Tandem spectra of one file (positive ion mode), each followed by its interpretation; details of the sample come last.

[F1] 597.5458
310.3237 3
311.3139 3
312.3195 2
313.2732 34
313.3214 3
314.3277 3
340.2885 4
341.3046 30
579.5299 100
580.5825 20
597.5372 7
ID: Ion formula C37H73O5+; adduct and structure open. This ion alone may not settle the call. RT 8.4 min.

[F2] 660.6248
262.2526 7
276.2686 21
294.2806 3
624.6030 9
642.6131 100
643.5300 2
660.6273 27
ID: Losses from the precursor: H2O to 642.6131. Formula candidates: C41H83NNaO3+, score 0.16. RT 8.5 min.

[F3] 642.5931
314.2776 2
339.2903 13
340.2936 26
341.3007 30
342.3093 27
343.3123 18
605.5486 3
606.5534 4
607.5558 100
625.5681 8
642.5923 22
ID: Tentative composition C39H78NO5+. What was isolated is the M+2 isotope of that ion. Estimated probability 0.83. RT 8.5 min.

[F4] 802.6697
184.0741 20 C5H15NO4P+
425.3976 1
661.6124 26 C43H81O4+
802.6649 100 C46H93NO7P+ (precursor)
ID: Probably PC O-38:1, C46H92NO7P, as [M+H]+. A better scan would help confirm this. Estimated probability 0.74. RT 8.6 min.

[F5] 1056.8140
337.2767 3
339.2899 12 C21H39O3+
367.3171 3
391.2848 4 C24H39O4+
429.0870 2
577.5023 3
577.5233 2
603.5312 100
605.5579 7
631.5628 2
649.5838 5
666.6025 4 C41H80NO5+
1021.7858 3
1039.7903 8 C60H112O11P+ loss of NH3
1056.8215 50 C60H115NO11P+ (precursor)
ID: Tentative composition C60H115NO11P+. Estimated probability 0.62. RT 8.6 min.
Candidates for C60H111O11P [M+NH4]+, with the chance of each: CCCCCCCCC=CCCCCCCCC(=O)OCC(O)COP(=O)(O)OCC(COC(=O)CCCCCCCC=CCCCCCCCC)OC(=O)CCCCCCCC=CCCCCCCCC (9%) | CCCCCCCCC=CCCCCCCCC(=O)OCC(COP(=O)(O)OCC(CO)OC(=O)CCCCCCCC=CCCCCCCCC)OC(=O)CCCCCCCC=CCCCCCCCC (6%) | other (85%)

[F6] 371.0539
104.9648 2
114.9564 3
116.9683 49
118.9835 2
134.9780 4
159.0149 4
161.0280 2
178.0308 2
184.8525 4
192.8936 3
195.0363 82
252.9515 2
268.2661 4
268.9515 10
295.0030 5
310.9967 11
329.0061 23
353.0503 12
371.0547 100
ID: Likely metal adduct ion. Estimated probability 0.78. RT 8.6 min.

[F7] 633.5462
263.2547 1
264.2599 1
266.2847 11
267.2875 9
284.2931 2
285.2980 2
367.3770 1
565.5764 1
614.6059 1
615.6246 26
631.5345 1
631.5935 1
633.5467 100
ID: Ion formula C38H74NaO5+; adduct and structure open. This ion alone may not settle the call. RT 8.6 min.

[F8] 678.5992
184.0739 4
219.2076 2
271.2397 5
285.2553 4
289.2542 10 C20H33O+
303.2675 5 C21H35O+
305.2809 4
309.3235 2
313.2628 2
317.2841 4
327.2887 11 C20H39O3+
339.2884 29 C21H39O3+
341.3046 23 C21H41O3+
355.3204 42 C22H43O3+
363.2888 10 C23H39O3+
377.3073 17 C24H41O3+
379.3202 21 C24H43O3+
391.3292 3
407.3520 2
565.5710 4 C41H73+
579.5774 19 C41H73N+•
633.6360 7
643.5601 100
660.6455 6
661.5737 38 C42H77O5+ loss of NH3
678.6005 88 C42H80NO5+ (precursor)
ID: Ion formula C42H80NO5+; adduct and structure open. Likely class: Glycerolipids. Estimated probability 1.00. RT 8.6 min.

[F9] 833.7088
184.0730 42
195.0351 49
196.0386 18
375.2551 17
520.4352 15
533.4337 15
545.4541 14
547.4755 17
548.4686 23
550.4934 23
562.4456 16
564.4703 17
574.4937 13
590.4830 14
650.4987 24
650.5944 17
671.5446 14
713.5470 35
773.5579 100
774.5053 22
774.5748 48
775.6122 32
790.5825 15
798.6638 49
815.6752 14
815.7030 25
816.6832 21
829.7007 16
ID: Tentative composition C47H98N2O7P+. RT 8.7 min.

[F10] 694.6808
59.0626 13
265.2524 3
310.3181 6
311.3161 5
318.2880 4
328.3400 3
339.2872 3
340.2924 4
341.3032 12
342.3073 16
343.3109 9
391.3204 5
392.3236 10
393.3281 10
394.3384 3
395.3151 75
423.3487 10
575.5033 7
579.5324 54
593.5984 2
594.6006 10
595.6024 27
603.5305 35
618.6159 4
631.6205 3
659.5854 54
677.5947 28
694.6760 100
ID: Likely inorganic or metal-containing ion. A better scan would help confirm this. Estimated probability 0.78. RT 8.8 min.

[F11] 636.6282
238.2528 3
250.2524 31 C17H32N+
264.2682 16 C18H34N+
268.2619 4
282.2780 4 C18H36NO+
537.5322 10
588.6043 3
600.6018 11
601.5186 3
618.6172 100 C41H80NO2+ loss of H2O
636.6279 25 C41H82NO3+ (precursor)
ID: Tentatively the lipid Cer 41:1;O2 (C41H81NO3, [M+H]+). Estimated probability 0.54. RT 8.8 min.

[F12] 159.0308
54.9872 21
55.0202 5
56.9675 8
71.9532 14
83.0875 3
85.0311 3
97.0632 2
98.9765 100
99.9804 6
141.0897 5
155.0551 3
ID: Likely inorganic or metal-containing ion. Estimated probability 0.80. RT 8.9 min.

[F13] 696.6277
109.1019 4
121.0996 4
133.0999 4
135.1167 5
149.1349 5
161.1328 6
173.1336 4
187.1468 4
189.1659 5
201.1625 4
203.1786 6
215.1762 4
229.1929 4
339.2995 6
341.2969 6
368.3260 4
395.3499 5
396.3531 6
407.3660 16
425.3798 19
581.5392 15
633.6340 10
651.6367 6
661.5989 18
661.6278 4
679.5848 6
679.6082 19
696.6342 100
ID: Low-mass fragments fit 173.1336 C13H17+, 161.1328 C12H17+, 135.1167 C10H15+, 109.1019 C8H13+. RT 8.9 min.

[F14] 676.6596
264.2682 8 C18H34N+
280.2985 2
290.2837 14 C20H36N+
292.3004 23 C20H38N+
308.2964 2
310.3093 4
628.6390 3
640.6370 10 C44H82NO+ loss of 2 H2O
658.6484 100 C44H84NO2+ loss of H2O
676.6575 24 C44H86NO3+ (precursor)
ID: Tentatively the lipid Cer 44:2;O2 (C44H85NO3, [M+H]+). Estimated probability 0.99. RT 9.0 min.

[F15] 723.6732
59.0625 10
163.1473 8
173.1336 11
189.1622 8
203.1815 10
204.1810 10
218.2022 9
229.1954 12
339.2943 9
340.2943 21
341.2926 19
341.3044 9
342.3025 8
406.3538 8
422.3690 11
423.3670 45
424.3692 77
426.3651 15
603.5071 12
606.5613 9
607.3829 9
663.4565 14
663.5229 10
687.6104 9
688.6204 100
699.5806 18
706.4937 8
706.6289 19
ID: Low-mass fragments fit 173.1336 C13H17+. RT 9.0 min.

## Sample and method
Organism: Homo sapiens
Strain: Huh-7
Method: positive mode QTOF
Material: cultured liver cells
Dataset: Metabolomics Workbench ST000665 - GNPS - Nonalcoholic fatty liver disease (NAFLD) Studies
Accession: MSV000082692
